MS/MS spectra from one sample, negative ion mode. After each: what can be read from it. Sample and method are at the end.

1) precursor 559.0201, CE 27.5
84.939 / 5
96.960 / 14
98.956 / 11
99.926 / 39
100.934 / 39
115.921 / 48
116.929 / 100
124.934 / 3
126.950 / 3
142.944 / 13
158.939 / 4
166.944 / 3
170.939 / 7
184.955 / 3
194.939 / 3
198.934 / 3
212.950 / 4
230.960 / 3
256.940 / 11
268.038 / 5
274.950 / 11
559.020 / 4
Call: Likely inorganic or metal-containing ion. Estimated probability 0.80.

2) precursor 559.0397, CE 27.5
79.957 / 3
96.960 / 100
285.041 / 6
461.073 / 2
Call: Likely inorganic or metal-containing ion. Estimated probability 0.80.

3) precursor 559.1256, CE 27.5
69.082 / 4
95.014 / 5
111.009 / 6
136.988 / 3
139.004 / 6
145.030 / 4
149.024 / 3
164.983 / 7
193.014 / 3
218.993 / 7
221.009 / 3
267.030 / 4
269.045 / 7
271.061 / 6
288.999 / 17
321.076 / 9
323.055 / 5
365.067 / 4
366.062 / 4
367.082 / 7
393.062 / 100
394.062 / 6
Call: Ion formula probably C30H23O11-. Estimated probability 0.84.
Peak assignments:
393.062 C21H13O8- (C9H10O3 lost)
367.082 C20H15O7- (C10H8O4 lost)
271.061 C15H11O5-
269.045 C15H9O5-
111.009 C5H3O3-
95.014 C5H3O2-

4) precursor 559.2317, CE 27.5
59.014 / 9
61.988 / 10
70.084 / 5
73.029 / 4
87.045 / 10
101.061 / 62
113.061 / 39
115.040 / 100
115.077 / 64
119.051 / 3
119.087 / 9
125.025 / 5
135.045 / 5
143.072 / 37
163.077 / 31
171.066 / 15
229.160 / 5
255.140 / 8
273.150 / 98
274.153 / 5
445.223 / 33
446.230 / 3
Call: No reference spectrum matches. Candidate ion formulas, none certain: C26H40O11P-, score 0.75. If right, neutral C26H41O11P, [M-H]-. If C26H40O11P-: fragment formulas: 273.150 C17H21O3-, 255.140 C17H19O2-, 229.160 C16H21O-, 171.066 C8H11O4-, 163.077 C10H11O2-, 143.072 C7H11O3-, 135.045 C8H7O2-, 125.025 C6H5O3-, 119.087 C9H11-, 115.077 C6H11O2-, 115.040 C5H7O3-, 113.061 C6H9O2-, 101.061 C5H9O2-, 87.045 C4H7O2-, 59.014 C2H3O2-.

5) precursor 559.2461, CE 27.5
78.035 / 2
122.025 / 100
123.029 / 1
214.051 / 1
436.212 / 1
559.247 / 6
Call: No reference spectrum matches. Candidate ion formulas, none certain: C32H35N2O7-, score 0.14.

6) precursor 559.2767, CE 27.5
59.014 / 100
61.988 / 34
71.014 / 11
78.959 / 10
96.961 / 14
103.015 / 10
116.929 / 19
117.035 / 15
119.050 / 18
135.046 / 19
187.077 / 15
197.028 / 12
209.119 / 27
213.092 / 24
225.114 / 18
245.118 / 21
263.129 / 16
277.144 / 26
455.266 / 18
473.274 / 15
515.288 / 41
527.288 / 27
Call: Ion formula probably C27H43O12-. Estimated probability 0.80.
Peak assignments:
515.288 C26H43O10- (CO2 lost)
455.266 C24H39O8- (C3H4O4 lost)
277.144 C16H21O4-
263.129 C15H19O4-
245.118 C15H17O3-
225.114 C12H17O4-
213.092 C14H13O2-
209.119 C12H17O3-
187.077 C12H11O2-
135.046 C8H7O2-
119.050 C8H7O-
117.035 C8H5O-
71.014 C3H3O2-
59.014 C2H3O2-

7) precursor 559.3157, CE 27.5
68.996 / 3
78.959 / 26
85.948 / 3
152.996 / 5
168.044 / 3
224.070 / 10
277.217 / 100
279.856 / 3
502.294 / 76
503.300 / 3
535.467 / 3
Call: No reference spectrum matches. Candidate ion formulas, none certain: C27H48N2O8P-, score 0.77; C28H48ClN2O7-, score 0.11. If right, neutral C27H49N2O8P, [M-H]-. If C27H48N2O8P-: fragments: 502.294 C25H45NO7P-, 277.217 C18H29O2-, 224.070 C7H15NO5P-, 152.996 C3H6O5P-, 78.959 O3P-.

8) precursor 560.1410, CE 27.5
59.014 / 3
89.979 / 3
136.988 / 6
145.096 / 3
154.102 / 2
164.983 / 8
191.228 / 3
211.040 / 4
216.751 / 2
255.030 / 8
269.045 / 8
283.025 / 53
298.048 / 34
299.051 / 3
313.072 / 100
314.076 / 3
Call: Ion formula probably C26H26NO13-. Estimated probability 0.88.
Peak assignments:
313.072 C17H13O6-
298.048 C16H10O6-•
269.045 C15H9O5-

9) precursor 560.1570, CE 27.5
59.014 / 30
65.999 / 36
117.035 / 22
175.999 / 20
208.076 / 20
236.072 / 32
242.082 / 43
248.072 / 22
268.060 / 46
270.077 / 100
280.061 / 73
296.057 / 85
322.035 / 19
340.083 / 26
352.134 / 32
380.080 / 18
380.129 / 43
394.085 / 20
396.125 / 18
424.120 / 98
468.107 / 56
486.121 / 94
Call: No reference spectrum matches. Candidate ion formulas, none certain: C30H26NO10-, score 0.76. If right, neutral C30H27NO10, [M-H]-. If C30H26NO10-: fragments: 486.121 C27H20NO8-, 424.120 C26H18NO5-, 396.125 C25H18NO4-, 380.129 C25H18NO3-, 352.134 C24H18NO2-, 340.083 C18H14NO6-, 296.057 C16H10NO5-, 280.061 C16H10NO4-, 270.077 C15H12NO4-, 248.072 C16H10NO2-, 242.082 C14H12NO3-, 236.072 C15H10NO2-, 208.076 C14H10NO-, 117.035 C8H5O-, 65.999 C3NO-, 59.014 C2H3O2-.

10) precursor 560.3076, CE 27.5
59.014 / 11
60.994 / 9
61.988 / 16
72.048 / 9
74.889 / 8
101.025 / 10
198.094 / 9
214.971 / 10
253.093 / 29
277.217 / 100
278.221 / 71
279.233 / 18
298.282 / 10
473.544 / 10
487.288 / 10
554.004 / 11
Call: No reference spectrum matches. Formula: undetermined. Low-mass fragments fit 101.025 C4H5O3-, 59.014 C2H3O2-.

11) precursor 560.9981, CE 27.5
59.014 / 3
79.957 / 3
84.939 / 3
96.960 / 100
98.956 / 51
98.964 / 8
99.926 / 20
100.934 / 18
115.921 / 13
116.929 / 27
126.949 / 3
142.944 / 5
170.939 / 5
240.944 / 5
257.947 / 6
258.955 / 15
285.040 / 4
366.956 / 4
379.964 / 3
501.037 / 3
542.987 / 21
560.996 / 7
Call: Likely inorganic or metal-containing ion. Estimated probability 0.80.

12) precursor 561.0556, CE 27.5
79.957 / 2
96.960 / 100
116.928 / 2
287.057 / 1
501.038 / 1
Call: Likely inorganic or metal-containing ion. Estimated probability 0.65.

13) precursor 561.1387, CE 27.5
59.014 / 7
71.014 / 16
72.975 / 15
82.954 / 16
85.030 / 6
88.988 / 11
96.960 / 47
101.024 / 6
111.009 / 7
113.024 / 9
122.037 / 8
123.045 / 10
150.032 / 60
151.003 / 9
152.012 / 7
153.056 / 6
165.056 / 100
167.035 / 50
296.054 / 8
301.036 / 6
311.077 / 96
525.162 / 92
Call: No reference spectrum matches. Formula: undetermined. Neutral losses: HCl to 525.162. Low-mass fragments fit 153.056 C8H9O3-, 123.045 C7H7O2-, 113.024 C5H5O3-, 111.009 C5H3O3-, 101.024 C4H5O3-, 85.030 C4H5O2-, 71.014 C3H3O2-, 59.014 C2H3O2-.

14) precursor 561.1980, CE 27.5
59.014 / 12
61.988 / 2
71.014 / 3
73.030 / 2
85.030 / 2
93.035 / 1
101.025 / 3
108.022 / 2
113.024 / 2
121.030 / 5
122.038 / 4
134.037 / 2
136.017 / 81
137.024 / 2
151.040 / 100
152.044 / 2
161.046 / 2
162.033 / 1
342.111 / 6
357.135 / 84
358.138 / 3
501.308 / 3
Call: C28H33O12-; most likely C28H34O12 as [M-H]-. No structure assigned. Class: Lignan glycosides. Estimated probability 1.00.
Peak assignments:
357.135 C20H21O6-
151.040 C8H7O3-
136.017 C7H4O3-•
121.030 C7H5O2-
59.014 C2H3O2-
Candidates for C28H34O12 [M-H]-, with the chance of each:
0.07 COc1cc(C2OCC3C(c4ccc(OC5OC(COC(C)=O)C(O)C(O)C5O)c(OC)c4)OCC23)ccc1O (in silico)
0.03 COc1cc(C2OCC3C(c4ccc(OC5OC(CO)C(O)C(O)C5OC(C)=O)c(OC)c4)OCC23)ccc1O (in silico)
0.90 none of these

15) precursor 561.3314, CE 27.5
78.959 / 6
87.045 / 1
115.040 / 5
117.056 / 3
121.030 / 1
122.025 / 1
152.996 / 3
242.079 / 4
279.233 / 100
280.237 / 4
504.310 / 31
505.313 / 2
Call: Ion formula probably C27H50N2O8P-. Estimated probability 0.50.
Peak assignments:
504.310 C25H47NO7P- (C2H3NO lost)
279.233 C18H31O2-
115.040 C5H7O3-
78.959 O3P-
Candidates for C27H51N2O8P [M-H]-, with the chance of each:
0.13 CCCCCC=CCC=CCCCCCCCC(=O)OCC(COP(=O)(O)OCCN(C)C)OC(=O)NC (in silico)
0.87 none of these

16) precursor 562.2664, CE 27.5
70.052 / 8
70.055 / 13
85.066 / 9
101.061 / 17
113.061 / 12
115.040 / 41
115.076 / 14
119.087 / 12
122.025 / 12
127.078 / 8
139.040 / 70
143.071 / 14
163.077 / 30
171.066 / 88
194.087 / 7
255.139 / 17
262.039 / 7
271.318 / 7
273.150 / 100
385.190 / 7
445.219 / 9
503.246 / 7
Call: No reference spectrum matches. Candidate ion formulas, none certain: C29H40NO10-, score 0.82. If C29H40NO10-: fragment formulas: 273.150 C17H21O3-, 255.139 C17H19O2-, 171.066 C8H11O4-, 163.077 C10H11O2-, 143.071 C7H11O3-, 139.040 C7H7O3-, 127.078 C7H11O2-, 122.025 C6H4NO2-, 119.087 C9H11-, 115.076 C6H11O2-, 115.040 C5H7O3-, 113.061 C6H9O2-, 101.061 C5H9O2-, 85.066 C5H9O-.

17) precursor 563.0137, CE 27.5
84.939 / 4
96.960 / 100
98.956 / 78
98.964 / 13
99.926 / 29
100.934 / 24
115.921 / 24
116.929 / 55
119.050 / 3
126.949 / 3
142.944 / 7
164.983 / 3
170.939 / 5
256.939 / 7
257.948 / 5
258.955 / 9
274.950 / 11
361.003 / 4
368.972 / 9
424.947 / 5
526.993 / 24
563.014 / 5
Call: Likely inorganic or metal-containing ion. Estimated probability 0.80.

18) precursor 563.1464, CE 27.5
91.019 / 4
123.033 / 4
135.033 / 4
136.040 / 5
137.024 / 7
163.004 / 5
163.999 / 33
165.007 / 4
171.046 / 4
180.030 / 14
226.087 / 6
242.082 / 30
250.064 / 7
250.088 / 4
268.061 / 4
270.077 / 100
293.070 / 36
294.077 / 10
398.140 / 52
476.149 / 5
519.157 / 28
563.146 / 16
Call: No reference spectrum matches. Candidate ion formulas, none certain: C32H23N2O8-, score 0.56. If right, neutral C32H24N2O8, [M-H]-. If C32H23N2O8-: main product ions: 519.157 C31H23N2O6-, 294.077 C17H12NO4-, 270.077 C15H12NO4-, 268.061 C15H10NO4-, 250.088 C16H12NO2-, 242.082 C14H12NO3-, 226.087 C14H12NO2-, 180.030 C8H6NO4-, 137.024 C7H5O3-, 136.040 C7H6NO2-. Neutral losses: CO2 to 519.157.

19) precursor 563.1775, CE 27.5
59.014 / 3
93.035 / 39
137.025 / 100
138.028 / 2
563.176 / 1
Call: C27H31O13-; most likely C27H32O13 as [M-H]-. No structure assigned. Estimated probability 0.82.
Peak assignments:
563.176 precursor
137.025 C7H5O3-
93.035 C6H5O-

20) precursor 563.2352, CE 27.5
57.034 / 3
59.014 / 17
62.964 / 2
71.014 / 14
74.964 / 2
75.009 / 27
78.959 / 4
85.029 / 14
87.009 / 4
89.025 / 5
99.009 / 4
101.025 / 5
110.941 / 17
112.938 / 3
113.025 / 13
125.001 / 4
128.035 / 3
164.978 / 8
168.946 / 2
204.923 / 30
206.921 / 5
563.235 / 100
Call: Ion formula probably C25H39O14-. Estimated probability 0.78.
Peak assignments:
563.235 precursor
113.025 C5H5O3-
101.025 C4H5O3-
99.009 C4H3O3-
89.025 C3H5O3-
87.009 C3H3O3-
85.029 C4H5O2-
75.009 C2H3O3-
71.014 C3H3O2-
59.014 C2H3O2-
57.034 C3H5O-

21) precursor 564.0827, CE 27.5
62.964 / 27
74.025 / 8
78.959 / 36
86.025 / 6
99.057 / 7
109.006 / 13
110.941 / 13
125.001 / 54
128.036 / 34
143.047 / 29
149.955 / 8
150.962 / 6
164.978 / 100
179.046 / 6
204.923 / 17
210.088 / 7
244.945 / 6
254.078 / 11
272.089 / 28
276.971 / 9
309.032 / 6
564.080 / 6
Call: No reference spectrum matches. Formula: undetermined. Low-mass fragments fit 143.047 C5H7N2O3-, 128.036 C5H6NO3-, 99.057 C4H7N2O-, 86.025 C3H4NO2-, 74.025 C2H4NO2-.

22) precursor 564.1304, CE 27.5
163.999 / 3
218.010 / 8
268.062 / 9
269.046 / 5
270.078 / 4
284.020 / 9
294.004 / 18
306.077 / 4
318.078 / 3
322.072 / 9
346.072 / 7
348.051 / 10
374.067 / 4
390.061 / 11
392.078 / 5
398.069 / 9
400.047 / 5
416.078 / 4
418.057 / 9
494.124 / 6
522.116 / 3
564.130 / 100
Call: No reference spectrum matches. Candidate ion formulas, none certain: C32H22NO9-, score 0.78. If C32H22NO9-: peaks explained: 494.124 C29H20NO7-, 418.057 C22H12NO8-, 416.078 C23H14NO7-, 398.069 C23H12NO6-, 392.078 C21H14NO7-, 390.061 C21H12NO7-, 374.067 C21H12NO6-, 348.051 C19H10NO6-, 346.072 C20H12NO5-, 322.072 C18H12NO5-, 318.078 C19H12NO4-, 306.077 C18H12NO4-, 270.078 C15H12NO4-, 269.046 C15H9O5-, 268.062 C15H10NO4-.

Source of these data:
Study organism: Scutellaria barbata
Instrument: Q Exactive
Study: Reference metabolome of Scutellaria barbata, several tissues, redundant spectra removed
